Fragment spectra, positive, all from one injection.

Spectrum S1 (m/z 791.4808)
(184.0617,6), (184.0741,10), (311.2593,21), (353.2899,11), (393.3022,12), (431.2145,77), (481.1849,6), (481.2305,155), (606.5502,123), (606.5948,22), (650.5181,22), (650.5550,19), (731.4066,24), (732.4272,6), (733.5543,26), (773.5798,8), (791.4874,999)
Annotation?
Best ion formula, uncertain: C42H73NaO10P+. Retention 4.7 min.
Assigned peaks: 791.4874 C42H73NaO10P+ (precursor) | 481.2305 C23H39NaO7P+ | 393.3022 C24H41O4+ | 311.2593 C19H35O3+

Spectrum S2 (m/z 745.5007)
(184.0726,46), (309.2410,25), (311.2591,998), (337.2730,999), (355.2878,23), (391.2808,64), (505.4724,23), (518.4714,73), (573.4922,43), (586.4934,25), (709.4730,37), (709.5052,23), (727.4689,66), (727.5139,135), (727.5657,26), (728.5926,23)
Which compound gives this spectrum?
Likely formula C40H73O10P ([M+H]+, ion C40H74O10P+). Likely class: Glycerophospholipids. Retention 4.7 min.
Assigned peaks: 337.2730 C21H37O3+ | 311.2591 C19H35O3+

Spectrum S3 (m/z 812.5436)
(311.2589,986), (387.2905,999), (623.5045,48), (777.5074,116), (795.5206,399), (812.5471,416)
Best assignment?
Best ion formula, uncertain: C44H79NO10P+. Retention 4.7 min.
Assigned peaks: 812.5471 C44H79NO10P+ (precursor) | 795.5206 C44H76O10P+ | 777.5074 C44H74O9P+ | 387.2905 C25H39O3+ | 311.2589 C19H35O3+

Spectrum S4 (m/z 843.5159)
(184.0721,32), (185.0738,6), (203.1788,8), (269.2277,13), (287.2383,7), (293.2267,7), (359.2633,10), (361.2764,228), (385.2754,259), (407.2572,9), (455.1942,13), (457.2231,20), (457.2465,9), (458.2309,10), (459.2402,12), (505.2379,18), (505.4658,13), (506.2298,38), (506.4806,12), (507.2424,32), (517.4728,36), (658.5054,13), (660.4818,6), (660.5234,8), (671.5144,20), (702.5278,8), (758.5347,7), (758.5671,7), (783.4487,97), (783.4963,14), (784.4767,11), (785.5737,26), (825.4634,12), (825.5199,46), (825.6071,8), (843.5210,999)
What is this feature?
Best ion formula, uncertain: C48H76O10P+. Retention 4.7 min.

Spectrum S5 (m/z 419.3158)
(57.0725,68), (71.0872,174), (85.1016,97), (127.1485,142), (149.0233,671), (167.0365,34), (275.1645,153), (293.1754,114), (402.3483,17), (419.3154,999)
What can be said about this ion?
Likely Diisononyl phthalate, CC(C)CCCCCCOC(=O)c1ccccc1C(=O)OCCCCCCC(C)C or a close isomer (C26H42O4, [M+H]+). Retention 4.7 min.
Assigned peaks: 419.3154 C26H43O4+ (precursor) | 293.1754 C17H25O4+ | 275.1645 C17H23O3+ | 149.0233 C8H5O3+ | 127.1485 C9H19+ | 85.1016 C6H13+
Ranked candidates for C26H42O4 [M+H]+: Diisononyl phthalate, CC(C)CCCCCCOC(=O)c1ccccc1C(=O)OCCCCCCC(C)C: 0.76 | Bis(3,5,5-trimethylhexyl) phthalate, CC(CCOC(=O)c1ccccc1C(=O)OCCC(C)CC(C)(C)C)CC(C)(C)C: 0.08 | not listed: 0.16

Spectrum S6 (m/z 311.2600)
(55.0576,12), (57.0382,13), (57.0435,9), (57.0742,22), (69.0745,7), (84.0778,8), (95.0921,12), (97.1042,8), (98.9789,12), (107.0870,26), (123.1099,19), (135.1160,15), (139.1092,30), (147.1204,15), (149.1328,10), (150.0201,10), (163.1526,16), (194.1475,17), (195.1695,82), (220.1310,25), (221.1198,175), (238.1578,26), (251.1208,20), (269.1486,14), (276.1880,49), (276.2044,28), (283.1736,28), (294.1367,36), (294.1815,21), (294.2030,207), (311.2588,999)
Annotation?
Best ion formula, uncertain: C19H35O3+. May be an in-source fragment. Retention 4.8 min.

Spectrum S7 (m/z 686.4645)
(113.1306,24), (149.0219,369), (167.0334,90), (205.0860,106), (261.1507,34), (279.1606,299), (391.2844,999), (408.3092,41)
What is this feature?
Best ion formula, uncertain: C40H64NO8+. This ion alone may not settle the call. Retention 4.8 min.
Assigned peaks: 408.3092 C24H42NO4+ | 391.2844 C24H39O4+ | 279.1606 C16H23O4+ | 205.0860 C12H13O3+ | 167.0334 C8H7O4+

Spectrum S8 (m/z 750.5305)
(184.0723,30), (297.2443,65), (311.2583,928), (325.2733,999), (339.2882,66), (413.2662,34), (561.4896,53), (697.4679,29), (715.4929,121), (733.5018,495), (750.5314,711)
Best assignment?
Likely formula C39H73O10P ([M+NH4]+, ion C39H77NO10P+). Retention 4.8 min.
Assigned peaks: 750.5314 C39H77NO10P+ (precursor) | 733.5018 C39H74O10P+ | 715.4929 C39H72O9P+ | 561.4896 C36H65O4+ | 339.2882 C21H39O3+ | 325.2733 C20H37O3+ | 311.2583 C19H35O3+

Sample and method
Organism: Mus musculus
Genotype: RAGE knockout
Material: macrophages
Method: QTOF positive mode
Treatment: adipocyte conditioned medium, BSA
Data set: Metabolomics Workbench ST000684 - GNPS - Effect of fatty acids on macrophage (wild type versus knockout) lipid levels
